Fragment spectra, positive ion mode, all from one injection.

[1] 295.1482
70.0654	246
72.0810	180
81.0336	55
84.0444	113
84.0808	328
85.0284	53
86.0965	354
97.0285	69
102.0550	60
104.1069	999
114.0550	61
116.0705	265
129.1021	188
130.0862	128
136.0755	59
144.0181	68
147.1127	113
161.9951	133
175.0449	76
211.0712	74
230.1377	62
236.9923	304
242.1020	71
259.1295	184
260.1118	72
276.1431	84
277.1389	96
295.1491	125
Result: Likely formula C11H22N2O7 ([M+H]+, ion C11H23N2O7+). Estimated probability 0.88. Observed at 16 s.
Peak assignments: 295.1491 C11H23N2O7+ precursor; 277.1389 C11H21N2O6+ (H2O lost); 260.1118 C11H18NO6+ (H2O + NH3 lost); 259.1295 C11H19N2O5+ (2 H2O lost); 242.1020 C11H16NO5+ (2 H2O + NH3 lost); 211.0712 C9H11N2O4+ (C2H12O3 lost); 147.1127 C6H15N2O2+; 130.0862 C6H12NO2+; 116.0705 C5H10NO2+; 114.0550 C5H8NO2+; 104.1069 C5H14NO+; 102.0550 C4H8NO2+; 97.0285 C5H5O2+; 86.0965 C5H12N+; 85.0284 C4H5O2+; 84.0808 C5H10N+; 84.0444 C4H6NO+; 81.0336 C5H5O+; 72.0810 C4H10N+; 70.0654 C4H8N+
Chance of each structure for C11H22N2O7 [M+H]+: NCCCC(NCC(=O)C(O)C(O)C(O)CO)C(=O)O 12%; NC(CCCNCC(=O)C(O)C(O)C(O)CO)C(=O)O (in silico) 6%; NC(CCCNCC1(O)OC(CO)C(O)C1O)C(=O)O (in silico) 3%; something else 79%

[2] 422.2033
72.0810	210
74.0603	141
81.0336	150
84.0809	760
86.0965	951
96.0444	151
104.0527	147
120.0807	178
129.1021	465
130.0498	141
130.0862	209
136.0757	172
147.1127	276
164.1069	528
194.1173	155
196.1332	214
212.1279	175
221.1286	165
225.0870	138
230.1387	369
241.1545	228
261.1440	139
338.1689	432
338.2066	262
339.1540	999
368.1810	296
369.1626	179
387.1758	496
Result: Fragments with one fitting formula: 164.1069 C10H14NO+, 147.1127 C6H15N2O2+, 130.0862 C6H12NO2+, 130.0498 C5H8NO3+, 96.0444 C5H6NO+, 86.0965 C5H12N+, 84.0809 C5H10N+, 81.0336 C5H5O+, 74.0603 C3H8NO+, 72.0810 C4H10N+. Formula candidates: C19H28N5O6+, score 0.41. Observed at 25 s.

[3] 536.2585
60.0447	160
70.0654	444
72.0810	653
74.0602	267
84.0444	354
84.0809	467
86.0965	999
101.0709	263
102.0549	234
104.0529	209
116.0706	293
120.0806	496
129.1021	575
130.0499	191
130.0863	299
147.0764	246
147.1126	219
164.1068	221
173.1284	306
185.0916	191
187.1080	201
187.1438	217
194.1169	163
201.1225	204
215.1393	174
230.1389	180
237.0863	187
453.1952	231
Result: Fragments with one fitting formula: 173.1284 C8H17N2O2+, 164.1068 C10H14NO+, 147.1126 C6H15N2O2+, 147.0764 C5H11N2O3+, 130.0863 C6H12NO2+, 130.0499 C5H8NO3+, 116.0706 C5H10NO2+, 102.0549 C4H8NO2+, 101.0709 C4H9N2O+, 86.0965 C5H12N+, 84.0809 C5H10N+, 84.0444 C4H6NO+, 74.0602 C3H8NO+, 72.0810 C4H10N+, 70.0654 C4H8N+, 60.0447 C2H6NO+. Formula candidates: C26H38N3O9+, score 0.28. Observed at 32 s.

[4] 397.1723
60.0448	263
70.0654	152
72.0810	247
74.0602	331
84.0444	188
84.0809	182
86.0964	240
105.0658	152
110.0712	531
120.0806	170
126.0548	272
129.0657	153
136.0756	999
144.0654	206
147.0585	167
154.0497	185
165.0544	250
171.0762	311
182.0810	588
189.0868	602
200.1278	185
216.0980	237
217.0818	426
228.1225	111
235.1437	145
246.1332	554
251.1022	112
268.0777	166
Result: Fragments with one fitting formula: 171.0762 C7H11N2O3+, 154.0497 C7H8NO3+, 144.0654 C6H10NO3+, 129.0657 C5H9N2O2+, 126.0548 C6H8NO2+, 110.0712 C5H8N3+, 105.0658 C3H9N2O2+, 86.0964 C5H12N+, 84.0809 C5H10N+, 84.0444 C4H6NO+, 74.0602 C3H8NO+, 72.0810 C4H10N+, 70.0654 C4H8N+, 60.0448 C2H6NO+. Observed at 32 s.

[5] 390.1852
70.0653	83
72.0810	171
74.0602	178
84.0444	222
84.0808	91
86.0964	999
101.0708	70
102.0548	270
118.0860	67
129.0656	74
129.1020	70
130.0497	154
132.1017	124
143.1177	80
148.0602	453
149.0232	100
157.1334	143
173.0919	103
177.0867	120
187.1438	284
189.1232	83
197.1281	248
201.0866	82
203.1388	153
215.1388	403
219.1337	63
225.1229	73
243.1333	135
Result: Tentatively Leu-Glu-Glu, CC(C)CC(N)C(=O)NC(CCC(=O)O)C(=O)NC(CCC(=O)O)C(=O)O or a related isomer (C16H27N3O8, [M+H]+). Likely class: Polypeptides. Estimated probability 0.52. Observed at 34 s.
Peak assignments: 243.1333 C11H19N2O4+; 225.1229 C11H17N2O3+; 219.1337 C9H19N2O4+; 215.1388 C10H19N2O3+; 203.1388 C9H19N2O3+; 201.0866 C8H13N2O4+; 197.1281 C10H17N2O2+; 189.1232 C8H17N2O3+; 187.1438 C9H19N2O2+; 177.0867 C6H13N2O4+; 173.0919 C7H13N2O3+; 157.1334 C8H17N2O+; 149.0232 C8H5O3+; 148.0602 C5H10NO4+; 143.1177 C7H15N2O+; 132.1017 C6H14NO2+; 130.0497 C5H8NO3+; 129.0656 C5H9N2O2+; 118.0860 C5H12NO2+; 102.0548 C4H8NO2+; 101.0708 C4H9N2O+; 86.0964 C5H12N+; 84.0808 C5H10N+; 84.0444 C4H6NO+; 74.0602 C3H8NO+; 72.0810 C4H10N+; 70.0653 C4H8N+
Chance of each structure for C16H27N3O8 [M+H]+: Leu-Glu-Glu, CC(C)CC(N)C(=O)NC(CCC(=O)O)C(=O)NC(CCC(=O)O)C(=O)O 40%; Ile-Glu-Glu, CCC(C)C(N)C(=O)NC(CCC(=O)O)C(=O)NC(CCC(=O)O)C(=O)O 6%; something else 54%

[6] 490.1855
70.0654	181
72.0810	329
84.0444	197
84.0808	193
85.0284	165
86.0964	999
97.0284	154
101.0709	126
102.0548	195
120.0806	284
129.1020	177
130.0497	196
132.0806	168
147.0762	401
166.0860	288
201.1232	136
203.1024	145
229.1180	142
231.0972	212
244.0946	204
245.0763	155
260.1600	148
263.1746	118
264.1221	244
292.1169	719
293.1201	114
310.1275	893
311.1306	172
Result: Fragments with one fitting formula: 147.0762 C5H11N2O3+, 132.0806 C9H10N+, 130.0497 C5H8NO3+, 102.0548 C4H8NO2+, 101.0709 C4H9N2O+, 97.0284 C5H5O2+, 86.0964 C5H12N+, 85.0284 C4H5O2+, 84.0808 C5H10N+, 84.0444 C4H6NO+, 72.0810 C4H10N+, 70.0654 C4H8N+. Formula candidates: C20H32N3O9S+, score 0.09. Observed at 34 s.

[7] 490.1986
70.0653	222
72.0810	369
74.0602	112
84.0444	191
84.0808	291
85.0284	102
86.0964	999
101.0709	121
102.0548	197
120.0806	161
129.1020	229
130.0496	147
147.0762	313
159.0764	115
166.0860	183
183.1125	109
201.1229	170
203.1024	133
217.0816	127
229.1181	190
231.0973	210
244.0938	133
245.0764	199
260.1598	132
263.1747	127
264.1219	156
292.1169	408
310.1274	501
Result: Fragments with one fitting formula: 159.0764 C6H11N2O3+, 147.0762 C5H11N2O3+, 130.0496 C5H8NO3+, 102.0548 C4H8NO2+, 101.0709 C4H9N2O+, 86.0964 C5H12N+, 85.0284 C4H5O2+, 84.0808 C5H10N+, 84.0444 C4H6NO+, 74.0602 C3H8NO+, 72.0810 C4H10N+, 70.0653 C4H8N+. Observed at 36 s.

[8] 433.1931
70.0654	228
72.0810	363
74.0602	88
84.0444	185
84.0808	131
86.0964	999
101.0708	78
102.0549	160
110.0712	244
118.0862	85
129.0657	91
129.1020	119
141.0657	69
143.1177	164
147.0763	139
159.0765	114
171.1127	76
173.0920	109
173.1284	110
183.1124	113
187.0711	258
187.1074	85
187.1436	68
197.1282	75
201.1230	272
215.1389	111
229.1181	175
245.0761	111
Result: Likely formula C17H28N4O9 ([M+H]+, ion C17H29N4O9+). Estimated probability 0.89. Observed at 37 s.
Peak assignments: 245.0761 C9H13N2O6+; 229.1181 C10H17N2O4+; 215.1389 C10H19N2O3+; 201.1230 C9H17N2O3+; 197.1282 C10H17N2O2+; 187.1436 C9H19N2O2+; 187.1074 C8H15N2O3+; 187.0711 C7H11N2O4+; 183.1124 C9H15N2O2+; 173.1284 C8H17N2O2+; 173.0920 C7H13N2O3+; 171.1127 C8H15N2O2+; 159.0765 C6H11N2O3+; 147.0763 C5H11N2O3+; 143.1177 C7H15N2O+; 141.0657 C6H9N2O2+; 129.0657 C5H9N2O2+; 118.0862 C5H12NO2+; 110.0712 C5H8N3+; 102.0549 C4H8NO2+; 101.0708 C4H9N2O+; 86.0964 C5H12N+; 84.0808 C5H10N+; 84.0444 C4H6NO+; 74.0602 C3H8NO+; 72.0810 C4H10N+; 70.0654 C4H8N+

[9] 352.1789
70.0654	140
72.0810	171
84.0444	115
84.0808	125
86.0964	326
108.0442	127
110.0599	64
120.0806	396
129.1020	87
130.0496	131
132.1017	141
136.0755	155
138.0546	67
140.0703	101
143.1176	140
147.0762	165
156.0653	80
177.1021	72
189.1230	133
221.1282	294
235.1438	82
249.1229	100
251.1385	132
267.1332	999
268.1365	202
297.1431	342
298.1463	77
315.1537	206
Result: Fragments with one fitting formula: 147.0762 C5H11N2O3+, 132.1017 C6H14NO2+, 130.0496 C5H8NO3+, 110.0599 C6H8NO+, 108.0442 C6H6NO+, 86.0964 C5H12N+, 84.0808 C5H10N+, 84.0444 C4H6NO+, 72.0810 C4H10N+, 70.0654 C4H8N+. Observed at 37 s.

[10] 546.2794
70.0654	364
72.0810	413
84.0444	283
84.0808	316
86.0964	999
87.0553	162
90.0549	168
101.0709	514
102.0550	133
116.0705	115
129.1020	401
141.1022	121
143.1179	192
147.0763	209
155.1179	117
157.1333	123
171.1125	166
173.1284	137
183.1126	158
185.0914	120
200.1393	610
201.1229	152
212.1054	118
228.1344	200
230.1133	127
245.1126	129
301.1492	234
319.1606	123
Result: Fragments with one fitting formula: 173.1284 C8H17N2O2+, 157.1333 C8H17N2O+, 155.1179 C8H15N2O+, 147.0763 C5H11N2O3+, 143.1179 C7H15N2O+, 141.1022 C7H13N2O+, 116.0705 C5H10NO2+, 102.0550 C4H8NO2+, 101.0709 C4H9N2O+, 90.0549 C3H8NO2+, 87.0553 C3H7N2O+, 86.0964 C5H12N+, 84.0808 C5H10N+, 84.0444 C4H6NO+, 72.0810 C4H10N+, 70.0654 C4H8N+. Formula candidates: C28H40N3O8+, score 0.09. Observed at 39 s.

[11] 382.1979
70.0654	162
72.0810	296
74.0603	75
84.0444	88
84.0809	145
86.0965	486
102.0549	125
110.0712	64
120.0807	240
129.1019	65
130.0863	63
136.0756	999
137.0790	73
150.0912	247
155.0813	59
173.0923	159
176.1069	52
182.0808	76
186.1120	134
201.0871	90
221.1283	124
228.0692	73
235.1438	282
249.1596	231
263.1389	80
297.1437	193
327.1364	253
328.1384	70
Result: Ion formula probably C18H28N3O6+. This scan alone may not settle the call. Estimated probability 0.60. Observed at 44 s.
Peak assignments: 297.1437 C14H21N2O5+ (C4H7NO lost); 263.1389 C14H19N2O3+; 249.1596 C14H21N2O2+; 235.1438 C13H19N2O2+; 221.1283 C12H17N2O2+; 201.0871 C8H13N2O4+; 186.1120 C9H16NO3+; 182.0808 C9H12NO3+; 176.1069 C11H14NO+; 173.0923 C7H13N2O3+; 155.0813 C7H11N2O2+; 150.0912 C9H12NO+; 130.0863 C6H12NO2+; 110.0712 C5H8N3+; 102.0549 C4H8NO2+; 86.0965 C5H12N+; 84.0809 C5H10N+; 84.0444 C4H6NO+; 74.0603 C3H8NO+; 72.0810 C4H10N+; 70.0654 C4H8N+

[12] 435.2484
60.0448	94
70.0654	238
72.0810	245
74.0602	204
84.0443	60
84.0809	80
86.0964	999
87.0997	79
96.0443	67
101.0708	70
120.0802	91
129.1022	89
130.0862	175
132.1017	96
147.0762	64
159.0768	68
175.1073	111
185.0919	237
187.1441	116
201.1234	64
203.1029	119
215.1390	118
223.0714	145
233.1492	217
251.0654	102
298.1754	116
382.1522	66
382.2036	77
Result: Fragments with one fitting formula: 147.0762 C5H11N2O3+, 130.0862 C6H12NO2+, 101.0708 C4H9N2O+, 96.0443 C5H6NO+, 86.0964 C5H12N+, 84.0809 C5H10N+, 84.0443 C4H6NO+, 74.0602 C3H8NO+, 72.0810 C4H10N+, 70.0654 C4H8N+, 60.0448 C2H6NO+. Formula candidates: C23H35N2O6+, score 0.48. Observed at 49 s.

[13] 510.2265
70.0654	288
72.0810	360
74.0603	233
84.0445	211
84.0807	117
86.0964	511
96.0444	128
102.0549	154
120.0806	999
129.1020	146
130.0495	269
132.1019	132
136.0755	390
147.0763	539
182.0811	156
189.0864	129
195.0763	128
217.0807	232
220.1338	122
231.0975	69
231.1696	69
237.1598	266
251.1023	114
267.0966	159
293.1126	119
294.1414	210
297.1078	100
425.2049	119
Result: Fragments with one fitting formula: 147.0763 C5H11N2O3+, 132.1019 C6H14NO2+, 130.0495 C5H8NO3+, 102.0549 C4H8NO2+, 96.0444 C5H6NO+, 86.0964 C5H12N+, 84.0807 C5H10N+, 84.0445 C4H6NO+, 74.0603 C3H8NO+, 72.0810 C4H10N+, 70.0654 C4H8N+. Formula candidates: C24H36N3O7S+, score 0.13. Observed at 54 s.

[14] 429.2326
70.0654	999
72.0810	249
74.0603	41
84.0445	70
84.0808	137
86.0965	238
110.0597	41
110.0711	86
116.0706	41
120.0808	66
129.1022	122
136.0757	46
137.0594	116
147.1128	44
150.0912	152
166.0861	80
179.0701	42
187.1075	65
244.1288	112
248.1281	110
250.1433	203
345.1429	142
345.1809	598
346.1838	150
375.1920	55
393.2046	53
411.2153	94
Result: Fragments with one fitting formula: 150.0912 C9H12NO+, 110.0711 C5H8N3+, 86.0965 C5H12N+, 84.0808 C5H10N+, 84.0445 C4H6NO+, 72.0810 C4H10N+, 70.0654 C4H8N+. Observed at 59 s.

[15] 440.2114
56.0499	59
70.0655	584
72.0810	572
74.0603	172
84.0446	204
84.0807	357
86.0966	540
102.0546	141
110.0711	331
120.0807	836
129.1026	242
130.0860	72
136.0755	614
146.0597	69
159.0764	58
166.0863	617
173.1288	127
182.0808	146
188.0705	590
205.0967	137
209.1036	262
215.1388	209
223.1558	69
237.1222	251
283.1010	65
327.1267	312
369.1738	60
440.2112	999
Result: Ion formula probably C18H34NO11+. Another ion of the same compound would help confirm this. Estimated probability 0.89. Observed at 62 s.
Peak assignments: 440.2112 C18H34NO11+ precursor; 369.1738 C15H29O10+ (C3H5NO lost); 327.1267 C12H23O10+; 283.1010 C10H19O9+; 209.1036 C11H15NO3+•; 188.0705 C11H10NO2+; 182.0808 C9H12NO3+; 166.0863 C9H12NO2+; 146.0597 C9H8NO+; 130.0860 C6H12NO2+; 102.0546 C4H8NO2+; 86.0966 C5H12N+; 84.0807 C5H10N+; 84.0446 C4H6NO+; 74.0603 C3H8NO+; 72.0810 C4H10N+; 70.0655 C4H8N+; 56.0499 C3H6N+

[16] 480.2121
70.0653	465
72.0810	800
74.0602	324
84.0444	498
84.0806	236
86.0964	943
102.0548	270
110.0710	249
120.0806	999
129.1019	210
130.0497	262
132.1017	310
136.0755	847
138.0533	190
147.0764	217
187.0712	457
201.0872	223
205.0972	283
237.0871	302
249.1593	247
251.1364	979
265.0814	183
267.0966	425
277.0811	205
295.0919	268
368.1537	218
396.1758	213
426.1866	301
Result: Fragments with one fitting formula: 147.0764 C5H11N2O3+, 132.1017 C6H14NO2+, 130.0497 C5H8NO3+, 110.0710 C5H8N3+, 102.0548 C4H8NO2+, 86.0964 C5H12N+, 84.0806 C5H10N+, 84.0444 C4H6NO+, 74.0602 C3H8NO+, 72.0810 C4H10N+, 70.0653 C4H8N+. Formula candidates: C26H30N3O6+, score 0.20. Observed at 66 s.

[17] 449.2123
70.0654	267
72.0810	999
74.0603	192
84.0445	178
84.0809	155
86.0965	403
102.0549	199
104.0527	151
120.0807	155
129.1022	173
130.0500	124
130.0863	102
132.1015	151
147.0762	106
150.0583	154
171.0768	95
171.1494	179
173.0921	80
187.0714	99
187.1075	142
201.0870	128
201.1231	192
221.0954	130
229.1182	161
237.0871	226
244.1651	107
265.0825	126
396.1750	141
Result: Formula candidates: C19H33N2O10+, score 0.62. Assuming C19H33N2O10+: fragment formulas: 237.0871 C11H13N2O4+, 229.1182 C10H17N2O4+, 221.0954 C16H13O+, 201.1231 C9H17N2O3+, 201.0870 C8H13N2O4+, 187.1075 C8H15N2O3+, 187.0714 C7H11N2O4+, 173.0921 C7H13N2O3+, 171.1494 C9H19N2O+, 171.0768 C7H11N2O3+, 147.0762 C5H11N2O3+, 132.1015 C6H14NO2+, 130.0863 C6H12NO2+, 130.0500 C5H8NO3+, 102.0549 C4H8NO2+, 86.0965 C5H12N+, 84.0809 C5H10N+, 84.0445 C4H6NO+, 74.0603 C3H8NO+, 72.0810 C4H10N+, 70.0654 C4H8N+. Observed at 73 s.

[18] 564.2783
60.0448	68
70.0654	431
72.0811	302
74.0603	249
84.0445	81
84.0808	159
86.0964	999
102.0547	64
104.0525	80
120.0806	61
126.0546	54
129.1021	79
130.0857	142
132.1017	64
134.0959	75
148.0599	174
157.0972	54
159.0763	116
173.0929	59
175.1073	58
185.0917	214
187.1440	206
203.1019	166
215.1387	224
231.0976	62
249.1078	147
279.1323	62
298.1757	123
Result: Fragments with one fitting formula: 159.0763 C6H11N2O3+, 157.0972 C7H13N2O2+, 134.0959 C9H12N+, 132.1017 C6H14NO2+, 102.0547 C4H8NO2+, 86.0964 C5H12N+, 84.0808 C5H10N+, 84.0445 C4H6NO+, 74.0603 C3H8NO+, 72.0811 C4H10N+, 70.0654 C4H8N+, 60.0448 C2H6NO+. Formula candidates: C24H42N3O12+, score 0.11. Observed at 78 s.

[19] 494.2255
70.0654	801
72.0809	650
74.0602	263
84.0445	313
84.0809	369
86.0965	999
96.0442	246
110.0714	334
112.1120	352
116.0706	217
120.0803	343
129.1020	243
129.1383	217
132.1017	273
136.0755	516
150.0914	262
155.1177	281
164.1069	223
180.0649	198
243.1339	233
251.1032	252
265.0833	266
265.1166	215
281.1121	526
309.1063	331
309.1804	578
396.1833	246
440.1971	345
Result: Fragments with one fitting formula: 164.1069 C10H14NO+, 155.1177 C8H15N2O+, 150.0914 C9H12NO+, 129.1383 C7H17N2+, 116.0706 C5H10NO2+, 112.1120 C7H14N+, 96.0442 C5H6NO+, 86.0965 C5H12N+, 84.0809 C5H10N+, 84.0445 C4H6NO+, 74.0602 C3H8NO+, 72.0809 C4H10N+, 70.0654 C4H8N+. Observed at 81 s.

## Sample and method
Source: Mus musculus
MS platform: Q Exactive
Preparation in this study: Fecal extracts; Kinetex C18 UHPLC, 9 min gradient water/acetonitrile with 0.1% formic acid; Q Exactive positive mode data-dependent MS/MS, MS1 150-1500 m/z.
Strain: C57BL/6N
Method: C18 UHPLC, Q Exactive, positive mode
Material: feces
Title: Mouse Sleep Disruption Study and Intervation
Keywords: Sleep Disruption
